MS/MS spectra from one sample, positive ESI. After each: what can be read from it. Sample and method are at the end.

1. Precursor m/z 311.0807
92.049   11 <C6H6N+ (*c1ccc(N)cc1)>, 93.055   2, 108.044   36 <C6H6NO+>, 109.047   3, 127.048   5, 141.052   6, 154.061   12 <C6H8N3O2+ (*Nc1cc(OC)nc(OC)n1)>, 155.067   8, 156.011   39 <C6H6NO2S+ (*S(=O)(=O)c1ccc(N)cc1)>, 156.076   100 <C6H10N3O2+ (*Nc1cc(OC)nc(OC)n1)>, 157.047   3, 157.079   5, 173.058   9, 218.024   6, 230.080   4, 245.102   9 <C12H13N4O2+>, 311.080   10 <C12H15N4O4S+ precursor>
Identity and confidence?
[M+H]+ of C12H14N4O4S, probably Sulfadimethoxine, COc1cc(NS(=O)(=O)c2ccc(N)cc2)nc(OC)n1. Class: Benzene and substituted derivatives. (p = 0.79). RT = 4.4 min.
Chance of each structure for C12H14N4O4S [M+H]+: Sulfadimethoxine, COc1cc(NS(=O)(=O)c2ccc(N)cc2)nc(OC)n1, p=79% | sulphamoprine, COc1cc(OC)nc(NS(=O)(=O)c2ccc(N)cc2)n1, p=9% | Sulfadoxine, COc1ncnc(NS(=O)(=O)c2ccc(N)cc2)c1OC, p=5% | none of these, p=7%

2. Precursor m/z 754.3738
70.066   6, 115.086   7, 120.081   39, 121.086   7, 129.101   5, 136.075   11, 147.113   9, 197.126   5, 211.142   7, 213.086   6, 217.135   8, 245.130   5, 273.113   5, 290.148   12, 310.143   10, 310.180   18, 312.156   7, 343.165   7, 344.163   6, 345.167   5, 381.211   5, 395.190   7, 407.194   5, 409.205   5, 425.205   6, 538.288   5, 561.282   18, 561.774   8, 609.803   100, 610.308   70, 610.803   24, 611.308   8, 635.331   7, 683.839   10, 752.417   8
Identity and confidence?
By mass alone: 120.081 C8H10N+, 115.086 C5H11N2O+, 70.066 C4H8N+. RT = 4.2 min

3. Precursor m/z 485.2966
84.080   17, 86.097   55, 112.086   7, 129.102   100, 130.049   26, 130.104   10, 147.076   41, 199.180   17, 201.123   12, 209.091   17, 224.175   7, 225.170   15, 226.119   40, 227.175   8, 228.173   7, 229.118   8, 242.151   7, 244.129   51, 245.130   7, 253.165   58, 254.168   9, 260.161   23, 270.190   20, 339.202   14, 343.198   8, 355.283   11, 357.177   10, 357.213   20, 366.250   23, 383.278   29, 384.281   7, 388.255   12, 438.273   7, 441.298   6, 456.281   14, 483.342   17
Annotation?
Ranked ion formulas (unconfirmed): C23H41N4O7+ (score 0.10, explains 92%). By mass alone: 147.076 C5H11N2O3+, 130.049 C5H8NO3+, 129.102 C6H13N2O+, 112.086 C5H10N3+, 86.097 C5H12N+, 84.080 C5H10N+. RT = 4.4 min

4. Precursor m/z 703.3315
86.096   5 <C5H12N+>, 104.051   4, 129.101   4, 154.158   4, 183.145   3, 187.104   4, 201.121   4, 211.145   5 <C11H19N2O2+>, 213.090   3, 217.137   8 <C10H21N2OS+>, 219.078   3, 227.099   4, 231.060   3, 245.127   3, 312.158   3, 342.202   3, 342.238   4, 344.145   100, 345.147   21, 346.145   5, 362.101   13, 363.112   3, 399.188   16, 400.188   6, 412.208   4, 447.187   15, 448.190   4, 457.230   6, 475.187   37, 476.187   8 <C19H30N3O11+>, 477.175   3, 512.275   3, 560.276   11, 561.272   3, 588.273   14, 589.277   6
Best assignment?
Likely formula C30H50N6O11S ([M+H]+, ion C30H51N6O11S+). (p = 0.80). RT = 4.0 min

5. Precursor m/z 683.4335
70.065   3, 86.096   3, 148.059   2, 169.133   16 <C9H17N2O+>, 183.149   14 <C10H19N2O+>, 185.165   3, 197.128   40 <C10H17N2O2+>, 198.130   5, 199.180   8 <C11H23N2O+>, 211.144   45 <C11H19N2O2+>, 212.147   6, 213.159   4, 227.175   11 <C12H23N2O2+>, 261.145   11, 282.218   6, 292.201   2, 310.212   100 <C16H28N3O3+>, 311.215   21, 312.216   2, 374.229   7 <C17H32N3O6+>, 395.301   20, 396.304   5, 423.296   52, 424.299   12, 425.303   2, 508.385   5, 536.380   14, 537.384   5, 570.348   19 <C27H48N5O8+>, 571.353   6, 683.433   67 <C33H59N6O9+ precursor>
What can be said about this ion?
Likely formula C33H58N6O9 ([M+H]+, ion C33H59N6O9+). Class: Polypeptides. (p = 0.80). RT = 4.2 min

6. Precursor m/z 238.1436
108.080   4, 109.064   8 <C7H9O+>, 109.100   2, 119.086   6 <C9H11+>, 121.088   4, 135.105   2, 136.112   35 <C9H14N+>, 137.096   3, 148.075   21 <C9H10NO+>, 149.081   3, 150.126   7 <C10H16N+>, 162.091   3, 166.086   2, 178.123   100 <C11H16NO+>, 179.126   8, 238.143   10 <C13H20NO3+ precursor>
What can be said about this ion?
Likely formula C13H19NO3 ([M+H]+, ion C13H20NO3+). (p = 0.86). RT = 5.5 min

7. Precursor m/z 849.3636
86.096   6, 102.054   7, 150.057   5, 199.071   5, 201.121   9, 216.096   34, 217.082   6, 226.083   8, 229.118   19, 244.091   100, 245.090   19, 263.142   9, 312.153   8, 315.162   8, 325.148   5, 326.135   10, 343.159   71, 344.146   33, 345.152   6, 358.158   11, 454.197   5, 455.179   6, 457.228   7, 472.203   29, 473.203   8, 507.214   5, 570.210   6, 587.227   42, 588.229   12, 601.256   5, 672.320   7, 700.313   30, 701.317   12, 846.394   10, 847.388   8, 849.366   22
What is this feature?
By mass alone: 102.054 C4H8NO2+, 86.096 C5H12N+. RT = 3.8 min

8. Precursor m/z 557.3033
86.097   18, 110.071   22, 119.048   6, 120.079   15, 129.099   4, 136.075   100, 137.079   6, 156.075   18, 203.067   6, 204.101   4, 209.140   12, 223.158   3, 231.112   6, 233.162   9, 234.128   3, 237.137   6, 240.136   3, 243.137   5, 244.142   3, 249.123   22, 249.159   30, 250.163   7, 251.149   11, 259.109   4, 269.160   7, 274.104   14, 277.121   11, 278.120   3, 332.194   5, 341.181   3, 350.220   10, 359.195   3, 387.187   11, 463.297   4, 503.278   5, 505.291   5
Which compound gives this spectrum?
By mass alone: 110.071 C5H8N3+, 86.097 C5H12N+. RT = 5.0 min

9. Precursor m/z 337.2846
110.082   2, 123.090   1, 151.121   1, 152.107   1 <C9H14NO+>, 165.137   8, 184.135   1, 193.133   20 <C11H17N2O+>, 194.140   2, 211.144   8 <C11H19N2O2+>, 212.148   1, 223.217   27 <C14H27N2+>, 224.220   4, 319.273   15 <C20H35N2O+>, 320.278   2, 337.285   100 <C20H37N2O2+ precursor>
Annotation?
Tentative composition C20H37N2O2+. A better scan would help confirm this. (p = 0.87). RT = 6.7 min

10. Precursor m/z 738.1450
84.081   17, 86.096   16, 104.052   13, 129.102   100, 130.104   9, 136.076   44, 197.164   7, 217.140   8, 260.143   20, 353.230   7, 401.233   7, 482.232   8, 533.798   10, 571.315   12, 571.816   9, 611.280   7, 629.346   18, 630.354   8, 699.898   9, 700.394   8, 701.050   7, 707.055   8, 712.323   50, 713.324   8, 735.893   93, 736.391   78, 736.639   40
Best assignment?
By mass alone: 136.076 C8H10NO+, 129.102 C6H13N2O+, 86.096 C5H12N+, 84.081 C5H10N+. RT = 5.6 min

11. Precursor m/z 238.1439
91.053   4, 93.069   4, 94.063   4, 109.065   9 <C7H9O+>, 119.084   9, 120.086   4, 121.091   5, 136.113   22, 137.095   4 <C9H13O+>, 137.119   4, 148.074   22 <C9H10NO+>, 149.083   5, 150.129   4, 178.122   100 <C11H16NO+>, 179.126   7, 238.144   13 <C13H20NO3+ precursor>
Which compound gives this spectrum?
Likely formula C13H19NO3 ([M+H]+, ion C13H20NO3+). A better scan would help confirm this. (p = 0.83). RT = 5.4 min

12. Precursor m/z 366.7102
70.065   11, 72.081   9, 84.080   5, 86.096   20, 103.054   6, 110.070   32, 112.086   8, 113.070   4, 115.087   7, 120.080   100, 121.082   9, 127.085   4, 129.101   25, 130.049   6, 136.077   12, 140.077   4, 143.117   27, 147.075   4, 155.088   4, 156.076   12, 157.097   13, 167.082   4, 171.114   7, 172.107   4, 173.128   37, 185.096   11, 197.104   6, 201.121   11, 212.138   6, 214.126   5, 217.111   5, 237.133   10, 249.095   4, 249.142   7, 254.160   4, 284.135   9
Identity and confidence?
By mass alone: 157.097 C7H13N2O2+, 156.076 C6H10N3O2+, 130.049 C5H8NO3+, 120.080 C8H10N+, 115.087 C5H11N2O+, 112.086 C5H10N3+, 103.054 C8H7+, 86.096 C5H12N+, 72.081 C4H10N+, 70.065 C4H8N+. RT = 3.7 min

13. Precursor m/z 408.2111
69.071   3, 70.066   6 <C4H8N+>, 84.045   17 <C4H6NO+>, 84.080   8 <C5H10N+>, 86.096   93 <C5H12N+>, 87.097   4, 102.054   23 <C4H8NO2+>, 110.071   7 <C5H8N3+>, 120.080   90 <C8H10N+>, 121.083   11, 129.103   13 <C6H13N2O+>, 136.075   6 <C8H10NO+>, 141.096   4, 149.058   5, 155.082   6 <C7H11N2O2+>, 156.075   5, 166.085   100 <C9H12NO2+>, 167.090   9, 169.134   4, 170.116   5 <C9H16NO2+>, 173.123   3, 187.109   5, 188.064   3, 197.130   5, 201.123   6 <C9H17N2O3+>, 215.138   55 <C10H19N2O3+>, 216.138   4 <C14H18NO+>, 231.111   60 <C13H15N2O2+>, 232.116   7, 240.124   3, 243.132   19 <C11H19N2O4+>, 243.165   3, 244.138   4, 259.103   5, 277.118   46 <C14H17N2O4+>, 278.121   10
Best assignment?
[M+H]+ of C20H29N3O6; a weak lead is Ile-Glu-Phe, CCC(C)C(N)C(=O)NC(CCC(=O)O)C(=O)NC(Cc1ccccc1)C(=O)O or something close to it. (p = 0.52). RT = 3.7 min.
Chance of each structure for C20H29N3O6 [M+H]+: Ile-Glu-Phe, CCC(C)C(N)C(=O)NC(CCC(=O)O)C(=O)NC(Cc1ccccc1)C(=O)O, p=34% | Leu-Glu-Phe, CC(C)CC(N)C(=O)NC(CCC(=O)O)C(=O)NC(Cc1ccccc1)C(=O)O, p=9% | Glu-Ile-Phe, CCC(C)C(NC(=O)C(N)CCC(=O)O)C(=O)NC(Cc1ccccc1)C(=O)O, p=4% | none of these, p=53%

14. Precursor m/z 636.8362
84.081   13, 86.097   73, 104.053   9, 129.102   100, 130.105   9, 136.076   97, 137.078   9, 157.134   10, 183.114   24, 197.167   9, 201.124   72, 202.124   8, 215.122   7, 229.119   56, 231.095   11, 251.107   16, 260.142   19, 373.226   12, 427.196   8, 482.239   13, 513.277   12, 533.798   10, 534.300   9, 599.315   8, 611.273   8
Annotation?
By mass alone: 136.076 C8H10NO+, 129.102 C6H13N2O+, 86.097 C5H12N+, 84.081 C5H10N+. RT = 5.1 min

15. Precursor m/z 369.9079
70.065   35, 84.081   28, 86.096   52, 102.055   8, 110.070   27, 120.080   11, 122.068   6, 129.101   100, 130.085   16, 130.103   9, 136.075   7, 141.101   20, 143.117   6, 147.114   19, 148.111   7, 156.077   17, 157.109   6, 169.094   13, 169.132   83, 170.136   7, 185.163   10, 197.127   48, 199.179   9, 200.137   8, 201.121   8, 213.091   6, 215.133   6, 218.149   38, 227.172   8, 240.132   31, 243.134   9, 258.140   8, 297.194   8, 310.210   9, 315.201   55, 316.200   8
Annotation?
By mass alone: 148.111 C10H14N+, 120.080 C8H10N+, 110.070 C5H8N3+, 102.055 C4H8NO2+, 86.096 C5H12N+, 84.081 C5H10N+, 70.065 C4H8N+. RT = 3.6 min

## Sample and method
Source given for the study: food metagenome
Mass spectrometer: maXis
Sample: extract: ethanol-water (19:1); material: ground meat; strain: conventional ground beef; method: C18 RP-UHPLC, positive ESI, maXis Impact
Project: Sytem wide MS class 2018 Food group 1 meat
Tags: meat, food, GFOP
